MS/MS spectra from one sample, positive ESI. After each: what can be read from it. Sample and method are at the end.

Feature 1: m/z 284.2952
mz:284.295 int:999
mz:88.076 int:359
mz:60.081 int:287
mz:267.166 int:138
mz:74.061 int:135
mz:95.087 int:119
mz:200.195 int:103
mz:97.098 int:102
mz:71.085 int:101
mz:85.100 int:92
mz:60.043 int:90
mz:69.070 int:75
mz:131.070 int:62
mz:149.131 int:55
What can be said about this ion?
Fragments with one fitting formula: 88.076 C4H10NO+, 71.085 C5H11+, 69.070 C5H9+, 60.081 C3H10N+, 60.043 C2H6NO+. tR 199 s.

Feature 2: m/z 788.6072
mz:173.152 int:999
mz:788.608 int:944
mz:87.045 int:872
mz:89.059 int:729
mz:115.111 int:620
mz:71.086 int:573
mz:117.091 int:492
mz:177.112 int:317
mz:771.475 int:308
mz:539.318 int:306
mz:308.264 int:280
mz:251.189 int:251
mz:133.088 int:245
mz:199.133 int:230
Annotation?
Fragments with one fitting formula: 89.059 C4H9O2+, 87.045 C4H7O2+, 71.086 C5H11+. tR 177 s.

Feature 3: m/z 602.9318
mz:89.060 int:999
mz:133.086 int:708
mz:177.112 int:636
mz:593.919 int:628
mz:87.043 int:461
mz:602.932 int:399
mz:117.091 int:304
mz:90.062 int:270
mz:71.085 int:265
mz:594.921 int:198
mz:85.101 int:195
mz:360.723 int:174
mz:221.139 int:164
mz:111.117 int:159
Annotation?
Fragments with one fitting formula: 133.086 C6H13O3+, 117.091 C6H13O2+, 111.117 C8H15+, 89.060 C4H9O2+, 87.043 C4H7O2+, 85.101 C6H13+, 71.085 C5H11+. tR 184 s.

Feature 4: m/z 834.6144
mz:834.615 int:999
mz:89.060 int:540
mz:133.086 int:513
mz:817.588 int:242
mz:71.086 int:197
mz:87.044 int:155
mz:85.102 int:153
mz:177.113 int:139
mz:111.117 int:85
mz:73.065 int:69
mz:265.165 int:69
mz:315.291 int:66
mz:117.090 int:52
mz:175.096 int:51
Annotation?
Best ion formula, uncertain: C41H88NO15+. Class: Organooxygen compounds. tR 170 s.
Peaks:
  834.615 C41H88NO15+ precursor
  817.588 C41H85O15+
  315.291 C19H39O3+
  265.165 C12H25O6+
  177.113 C11H15NO+•
  175.096 C8H15O4+
  133.086 C6H13O3+
  117.090 C6H13O2+
  111.117 C8H15+
  89.060 C4H9O2+
  87.044 C4H7O2+
  85.102 C6H13+
  73.065 C4H9O+
  71.086 C5H11+

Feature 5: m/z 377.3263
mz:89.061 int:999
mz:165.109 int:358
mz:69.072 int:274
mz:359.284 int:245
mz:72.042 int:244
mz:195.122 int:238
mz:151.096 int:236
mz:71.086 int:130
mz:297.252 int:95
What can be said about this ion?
Fragments with one fitting formula: 89.061 C4H9O2+, 71.086 C5H11+. tR 174 s.

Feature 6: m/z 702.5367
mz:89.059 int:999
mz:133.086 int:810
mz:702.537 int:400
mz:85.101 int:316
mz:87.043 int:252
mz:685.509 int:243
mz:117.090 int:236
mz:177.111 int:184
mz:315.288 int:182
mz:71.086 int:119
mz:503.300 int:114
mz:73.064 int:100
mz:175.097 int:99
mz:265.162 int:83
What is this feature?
Tentatively CCCCCCCCCCCCCOCCOCCOCCOCCOCCOCCOCCOCCOCCOCCOCCO or a related isomer (C35H72O12, [M+NH4]+). This scan alone may not settle the call. tR 163 s.
Candidates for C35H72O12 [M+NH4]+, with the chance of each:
  CCCCCCCCCCCCCOCCOCCOCCOCCOCCOCCOCCOCCOCCOCCOCCO 0.37
  CC(C)CCCCCCCCCCOCCOCCOCCOCCOCCOCCOCCOCCOCCOCCOCCO 0.06
  other 0.57
Peaks:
  702.537 C35H76NO12+ precursor
  685.509 C35H73O12+
  315.288 C19H39O3+
  177.111 C8H17O4+
  175.097 C8H15O4+
  133.086 C6H13O3+
  117.090 C6H13O2+
  89.059 C4H9O2+
  87.043 C4H7O2+
  85.101 C6H13+
  73.064 C4H9O+
  71.086 C5H11+

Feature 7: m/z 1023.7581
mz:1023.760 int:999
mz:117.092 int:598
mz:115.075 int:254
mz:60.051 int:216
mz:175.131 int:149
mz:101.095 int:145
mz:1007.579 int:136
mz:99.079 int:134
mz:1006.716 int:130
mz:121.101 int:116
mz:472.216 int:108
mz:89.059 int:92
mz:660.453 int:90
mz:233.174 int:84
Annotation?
Fragments with one fitting formula: 121.101 C9H13+, 117.092 C6H13O2+, 89.059 C4H9O2+. tR 178 s.

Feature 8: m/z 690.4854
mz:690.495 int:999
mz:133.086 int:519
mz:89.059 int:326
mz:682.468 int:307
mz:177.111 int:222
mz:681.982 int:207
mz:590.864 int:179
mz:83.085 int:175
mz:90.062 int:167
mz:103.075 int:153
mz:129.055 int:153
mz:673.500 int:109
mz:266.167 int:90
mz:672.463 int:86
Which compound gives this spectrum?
Fragments with one fitting formula: 129.055 C6H9O3+, 89.059 C4H9O2+, 83.085 C6H11+. tR 191 s.

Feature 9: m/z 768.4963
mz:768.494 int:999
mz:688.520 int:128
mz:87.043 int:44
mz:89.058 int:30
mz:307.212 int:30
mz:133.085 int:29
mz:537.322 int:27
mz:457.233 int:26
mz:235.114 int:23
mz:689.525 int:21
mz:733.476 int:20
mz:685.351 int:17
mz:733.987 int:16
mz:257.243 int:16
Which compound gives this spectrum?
Precursor loses HPO3 to 688.520. Fragments with one fitting formula: 87.043 C4H7O2+. tR 180 s.

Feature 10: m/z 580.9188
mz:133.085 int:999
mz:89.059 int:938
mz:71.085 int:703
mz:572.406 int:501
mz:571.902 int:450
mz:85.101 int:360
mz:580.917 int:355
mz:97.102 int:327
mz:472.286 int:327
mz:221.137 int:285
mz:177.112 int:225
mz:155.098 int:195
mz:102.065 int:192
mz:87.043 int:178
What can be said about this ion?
Fragments with one fitting formula: 102.065 C3H8N3O+, 97.102 C7H13+, 89.059 C4H9O2+, 87.043 C4H7O2+, 85.101 C6H13+, 71.085 C5H11+. tR 195 s.

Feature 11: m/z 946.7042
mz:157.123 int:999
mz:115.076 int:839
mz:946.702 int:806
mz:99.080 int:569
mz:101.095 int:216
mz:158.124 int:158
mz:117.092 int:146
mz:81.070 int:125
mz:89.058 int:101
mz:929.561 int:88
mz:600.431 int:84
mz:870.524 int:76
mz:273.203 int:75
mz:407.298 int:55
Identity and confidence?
Best ion formula, uncertain: C48H100NO16+. tR 173 s.
Candidates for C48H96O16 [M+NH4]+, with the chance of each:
  C=CCOCC(C)OCC(C)OCC(C)OCC(C)OCC(C)OCC(C)OCC(C)OCC(C)OCC(C)OCC(C)OCC(C)OCC(C)OCC(C)OCC(C)OCC(C)O (in silico) 0.10
  C=CCOC(C)COC(C)COC(C)COC(C)COC(C)COC(C)COC(C)COC(C)COC(C)COC(C)COC(C)COC(C)COC(C)COC(C)COC(C)CO (in silico) 0.04
  other 0.86
Peaks:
  946.702 C48H100NO16+ precursor
  600.431 C29H62NO11+
  407.298 C21H43O7+
  157.123 C9H17O2+
  117.092 C6H13O2+
  115.076 C6H11O2+
  101.095 C6H13O+
  99.080 C6H11O+
  81.070 C6H9+

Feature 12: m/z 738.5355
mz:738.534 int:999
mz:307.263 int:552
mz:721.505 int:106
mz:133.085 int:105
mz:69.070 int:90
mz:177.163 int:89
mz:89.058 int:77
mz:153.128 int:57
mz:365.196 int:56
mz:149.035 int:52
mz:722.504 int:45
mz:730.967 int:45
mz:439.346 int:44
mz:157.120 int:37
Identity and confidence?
Precursor loses NH3 to 721.505. Fragments with one fitting formula: 153.128 C10H17O+, 69.070 C5H9+. tR 190 s.

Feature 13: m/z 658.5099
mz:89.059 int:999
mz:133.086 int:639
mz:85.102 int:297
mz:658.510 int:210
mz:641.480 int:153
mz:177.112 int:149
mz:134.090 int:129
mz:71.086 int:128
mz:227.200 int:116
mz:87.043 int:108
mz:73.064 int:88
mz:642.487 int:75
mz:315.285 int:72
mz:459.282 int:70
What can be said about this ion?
Ion C33H72NO11+, likely [M+NH4]+ of C33H68O11; structure open. Class: Organooxygen compounds. tR 157 s.
Candidates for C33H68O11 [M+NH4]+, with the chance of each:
  C13-Alcohol-10-ethoxylate, CCCCCCCCCCCCCOCCOCCOCCOCCOCCOCCOCCOCCOCCOCCO 0.22
  CCCCCCCCCCCC(C)OCCOCCOCCOCCOCCOCCOCCOCCOCCOCCO 0.20
  CC(C)CCCCCCCCCCOCCOCCOCCOCCOCCOCCOCCOCCOCCOCCO 0.05
  other 0.53
Peaks:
  658.510 C33H72NO11+ precursor
  641.480 C33H69O11+
  459.282 C20H43O11+
  227.200 C14H27O2+
  177.112 C8H17O4+
  133.086 C6H13O3+
  89.059 C4H9O2+
  87.043 C4H7O2+
  85.102 C6H13+
  73.064 C4H9O+
  71.086 C5H11+

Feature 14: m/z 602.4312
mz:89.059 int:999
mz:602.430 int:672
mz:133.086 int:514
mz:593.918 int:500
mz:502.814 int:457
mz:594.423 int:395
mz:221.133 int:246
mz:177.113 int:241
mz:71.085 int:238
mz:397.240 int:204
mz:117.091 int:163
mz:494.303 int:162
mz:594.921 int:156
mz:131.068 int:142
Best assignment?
Best ion formula, uncertain: C32H60NO9+. tR 178 s.
Peaks:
  602.430 C32H60NO9+ precursor
  397.240 C18H37O9+
  221.133 C17H17+
  117.091 C6H13O2+
  71.085 C5H11+

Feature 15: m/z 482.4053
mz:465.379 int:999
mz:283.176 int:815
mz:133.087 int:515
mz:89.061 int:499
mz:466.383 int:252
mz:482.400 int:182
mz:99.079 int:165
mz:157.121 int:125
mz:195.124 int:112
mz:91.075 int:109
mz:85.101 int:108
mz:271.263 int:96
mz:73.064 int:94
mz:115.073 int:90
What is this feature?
Ion C25H56NO7+, likely [M+NH4]+ of C25H52O7; structure open. Class: Organooxygen compounds. tR 172 s.
Candidates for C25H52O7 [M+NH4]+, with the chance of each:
  CCCCCCCCCCCCCOCCOCCOCCOCCOCCOCCO 0.22
  CCCCCCCCCCCC(C)OCCOCCOCCOCCOCCOCCO (in silico) 0.10
  other 0.68
Peaks:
  482.400 C25H56NO7+ precursor
  465.379 C25H53O7+
  283.176 C12H27O7+
  195.124 C8H19O5+
  157.121 C9H17O2+
  99.079 C6H11O+
  91.075 C4H11O2+
  85.101 C6H13+
  73.064 C4H9O+

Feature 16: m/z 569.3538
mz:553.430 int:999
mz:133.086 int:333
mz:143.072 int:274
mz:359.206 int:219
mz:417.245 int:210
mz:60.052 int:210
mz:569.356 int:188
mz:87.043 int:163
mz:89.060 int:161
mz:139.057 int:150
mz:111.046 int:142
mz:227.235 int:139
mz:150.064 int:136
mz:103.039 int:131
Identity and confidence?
Fragments with one fitting formula: 103.039 C4H7O3+, 89.060 C4H9O2+. tR 162 s.

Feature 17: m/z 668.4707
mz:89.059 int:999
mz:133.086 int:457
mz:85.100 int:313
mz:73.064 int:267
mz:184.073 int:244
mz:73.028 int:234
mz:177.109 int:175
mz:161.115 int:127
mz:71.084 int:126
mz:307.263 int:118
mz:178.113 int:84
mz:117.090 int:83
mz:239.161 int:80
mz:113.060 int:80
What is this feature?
Fragments with one fitting formula: 113.060 C6H9O2+, 89.059 C4H9O2+, 85.100 C6H13+, 73.028 C3H5O2+. tR 185 s.

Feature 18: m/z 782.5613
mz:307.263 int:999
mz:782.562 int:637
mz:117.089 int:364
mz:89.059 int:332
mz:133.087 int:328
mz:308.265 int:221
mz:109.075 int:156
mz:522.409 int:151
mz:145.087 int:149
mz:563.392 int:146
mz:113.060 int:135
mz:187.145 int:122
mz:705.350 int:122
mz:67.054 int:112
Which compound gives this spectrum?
Fragments with one fitting formula: 133.087 C6H13O3+, 113.060 C6H9O2+, 109.075 C6H9N2+, 89.059 C4H9O2+, 67.054 C5H7+. tR 192 s.

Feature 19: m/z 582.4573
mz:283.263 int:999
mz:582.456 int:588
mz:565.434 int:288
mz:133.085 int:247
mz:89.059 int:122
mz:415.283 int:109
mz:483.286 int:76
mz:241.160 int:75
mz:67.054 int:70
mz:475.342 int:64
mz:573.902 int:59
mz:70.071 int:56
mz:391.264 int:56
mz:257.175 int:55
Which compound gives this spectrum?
Fragments with one fitting formula: 89.059 C4H9O2+, 67.054 C5H7+. tR 187 s.

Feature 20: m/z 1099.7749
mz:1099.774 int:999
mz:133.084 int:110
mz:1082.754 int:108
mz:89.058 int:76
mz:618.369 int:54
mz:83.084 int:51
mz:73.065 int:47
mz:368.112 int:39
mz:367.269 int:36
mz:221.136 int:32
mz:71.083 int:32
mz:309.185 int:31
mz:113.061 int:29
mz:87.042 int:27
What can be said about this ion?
Fragments with one fitting formula: 113.061 C6H9O2+, 73.065 C4H9O+. tR 188 s.

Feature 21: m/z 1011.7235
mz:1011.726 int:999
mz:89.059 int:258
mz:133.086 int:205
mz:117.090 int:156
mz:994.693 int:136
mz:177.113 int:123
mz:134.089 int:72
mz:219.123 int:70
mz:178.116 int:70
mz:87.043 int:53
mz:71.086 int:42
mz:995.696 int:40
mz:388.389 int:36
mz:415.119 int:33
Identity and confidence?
Fragments with one fitting formula: 89.059 C4H9O2+, 87.043 C4H7O2+, 71.086 C5H11+. tR 198 s.

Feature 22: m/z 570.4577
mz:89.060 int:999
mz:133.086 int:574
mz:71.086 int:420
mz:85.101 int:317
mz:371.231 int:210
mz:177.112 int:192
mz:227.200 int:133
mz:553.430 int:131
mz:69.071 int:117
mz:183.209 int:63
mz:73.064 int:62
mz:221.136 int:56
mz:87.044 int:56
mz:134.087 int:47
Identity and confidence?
Tentatively CCCCCCCCCCCCCOCCOCCOCCOCCOCCOCCOCCOCCO or a related isomer (C29H60O9, [M+NH4]+). tR 174 s.
Candidates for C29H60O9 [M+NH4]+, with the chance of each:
  CCCCCCCCCCCCCOCCOCCOCCOCCOCCOCCOCCOCCO 0.41
  CC(C)CCCCCCCCCCOCCOCCOCCOCCOCCOCCOCCOCCO 0.10
  other 0.49
Peaks:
  553.430 C29H61O9+
  227.200 C14H27O2+
  177.112 C8H17O4+
  133.086 C6H13O3+
  89.060 C4H9O2+
  87.044 C4H7O2+
  85.101 C6H13+
  73.064 C4H9O+
  71.086 C5H11+
  69.071 C5H9+

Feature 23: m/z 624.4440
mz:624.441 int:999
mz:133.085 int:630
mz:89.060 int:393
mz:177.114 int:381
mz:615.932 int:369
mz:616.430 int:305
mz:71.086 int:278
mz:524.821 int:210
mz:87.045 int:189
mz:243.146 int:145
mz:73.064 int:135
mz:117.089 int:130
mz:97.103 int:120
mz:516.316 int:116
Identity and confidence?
Fragments with one fitting formula: 89.060 C4H9O2+, 87.045 C4H7O2+, 71.086 C5H11+. tR 192 s.

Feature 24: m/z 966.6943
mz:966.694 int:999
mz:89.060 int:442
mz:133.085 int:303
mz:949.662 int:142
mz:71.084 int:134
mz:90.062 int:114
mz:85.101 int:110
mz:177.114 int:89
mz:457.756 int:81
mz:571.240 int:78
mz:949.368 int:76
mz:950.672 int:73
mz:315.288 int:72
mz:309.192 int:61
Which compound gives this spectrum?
Precursor loses NH3 to 949.662. Fragments with one fitting formula: 89.060 C4H9O2+, 85.101 C6H13+, 71.084 C5H11+. tR 146 s.

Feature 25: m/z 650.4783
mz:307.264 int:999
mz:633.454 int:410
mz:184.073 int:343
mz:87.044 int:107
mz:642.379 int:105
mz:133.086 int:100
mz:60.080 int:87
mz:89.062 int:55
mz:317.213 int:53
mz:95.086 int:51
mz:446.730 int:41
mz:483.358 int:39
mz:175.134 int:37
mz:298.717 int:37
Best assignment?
Tentatively the lipid PC 26:0 (C34H68NO8P, [M+H]+). This scan alone may not settle the call. tR 183 s.
Peaks:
  307.264 C20H35O2+
  184.073 C5H15NO4P+
  95.086 C7H11+
  87.044 C4H7O2+
  60.080 C3H10N+

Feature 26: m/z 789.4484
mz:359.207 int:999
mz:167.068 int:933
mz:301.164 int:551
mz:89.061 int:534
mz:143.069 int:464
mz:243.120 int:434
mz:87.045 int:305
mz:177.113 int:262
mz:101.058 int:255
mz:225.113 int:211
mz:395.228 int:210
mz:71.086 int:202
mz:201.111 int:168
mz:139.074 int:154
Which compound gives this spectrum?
Fragments with one fitting formula: 87.045 C4H7O2+, 71.086 C5H11+. tR 160 s.

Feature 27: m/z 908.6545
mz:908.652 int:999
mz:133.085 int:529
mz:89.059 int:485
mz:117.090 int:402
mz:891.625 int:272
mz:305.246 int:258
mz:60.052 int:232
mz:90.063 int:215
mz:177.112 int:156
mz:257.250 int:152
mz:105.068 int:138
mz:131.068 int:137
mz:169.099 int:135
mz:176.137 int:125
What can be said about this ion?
Fragments with one fitting formula: 89.059 C4H9O2+. tR 179 s.

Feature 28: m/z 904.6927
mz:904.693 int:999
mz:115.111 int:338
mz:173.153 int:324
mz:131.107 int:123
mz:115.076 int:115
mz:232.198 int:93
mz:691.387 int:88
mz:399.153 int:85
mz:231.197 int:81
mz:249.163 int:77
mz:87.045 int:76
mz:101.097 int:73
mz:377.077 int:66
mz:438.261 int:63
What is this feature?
Fragments with one fitting formula: 131.107 C7H15O2+, 115.076 C6H11O2+, 101.097 C6H13O+, 87.045 C4H7O2+. tR 181 s.

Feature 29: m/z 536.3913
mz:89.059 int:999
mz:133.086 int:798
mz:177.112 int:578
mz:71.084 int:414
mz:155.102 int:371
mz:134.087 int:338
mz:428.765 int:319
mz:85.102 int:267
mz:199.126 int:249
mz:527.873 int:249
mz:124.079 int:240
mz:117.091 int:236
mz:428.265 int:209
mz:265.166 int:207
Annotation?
Fragments with one fitting formula: 117.091 C6H13O2+, 89.059 C4H9O2+, 85.102 C6H13+, 71.084 C5H11+. tR 176 s.

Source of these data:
Instrument: 6560 Q-TOF LC/MS
Study design: Untargeted LC-HRMS lipidomics platform applied to zebrafish liver tissue.
Sample: run type: pooled QC
Study: Lipidomics of zebrafish liver tissues
Repository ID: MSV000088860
